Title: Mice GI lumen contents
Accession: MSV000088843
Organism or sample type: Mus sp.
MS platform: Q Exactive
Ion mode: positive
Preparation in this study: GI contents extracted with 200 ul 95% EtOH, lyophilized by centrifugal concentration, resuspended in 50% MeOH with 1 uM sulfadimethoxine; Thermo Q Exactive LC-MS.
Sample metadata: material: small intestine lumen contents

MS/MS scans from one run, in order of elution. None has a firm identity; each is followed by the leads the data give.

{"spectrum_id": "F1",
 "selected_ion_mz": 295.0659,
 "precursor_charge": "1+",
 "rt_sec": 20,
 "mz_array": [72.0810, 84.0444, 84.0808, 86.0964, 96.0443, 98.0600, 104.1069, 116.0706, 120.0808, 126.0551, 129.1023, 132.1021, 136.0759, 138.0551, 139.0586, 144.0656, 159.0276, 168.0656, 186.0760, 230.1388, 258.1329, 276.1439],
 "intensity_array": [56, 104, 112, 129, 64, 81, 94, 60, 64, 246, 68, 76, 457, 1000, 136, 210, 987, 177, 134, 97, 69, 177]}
Best ion formula, uncertain: C10H8N8NaO2+. This scan alone may not settle the call.

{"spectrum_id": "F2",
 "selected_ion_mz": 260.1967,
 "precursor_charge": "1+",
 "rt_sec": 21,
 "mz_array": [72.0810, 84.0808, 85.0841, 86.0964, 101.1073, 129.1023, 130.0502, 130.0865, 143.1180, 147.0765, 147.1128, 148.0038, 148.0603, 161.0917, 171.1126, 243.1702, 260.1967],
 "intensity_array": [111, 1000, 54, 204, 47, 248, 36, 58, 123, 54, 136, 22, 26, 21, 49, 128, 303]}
Losses from the precursor: NH3 to 243.1702. Tentatively H-Lys-Leu-OH, CC(C)CC(NC(=O)C(N)CCCCN)C(=O)O or a related isomer (C12H25N3O3, [M+H]+). Likely class: Carboxylic acids and derivatives. (p = 0.56).
Chance of each structure for C12H25N3O3 [M+H]+: H-Lys-Leu-OH, CC(C)CC(NC(=O)C(N)CCCCN)C(=O)O 0.56; Lysyl-Isoleucine, CCC(C)C(NC(=O)C(N)CCCCN)C(=O)O 0.04; something else 0.40

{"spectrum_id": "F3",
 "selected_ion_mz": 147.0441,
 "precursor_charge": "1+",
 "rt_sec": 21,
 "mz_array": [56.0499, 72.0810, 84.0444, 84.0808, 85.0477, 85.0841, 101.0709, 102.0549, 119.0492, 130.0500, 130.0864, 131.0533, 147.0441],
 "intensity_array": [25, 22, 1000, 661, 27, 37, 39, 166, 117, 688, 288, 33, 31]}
Losses from the precursor: CO to 119.0492. Low-mass fragments fit 84.0808 C5H10N+, 84.0444 C4H6NO+. Possible markers: 84.0808 (lysine or pipecolate immonium), 84.0444 (glutamate or glutamine fragment). No formula scored well. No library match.
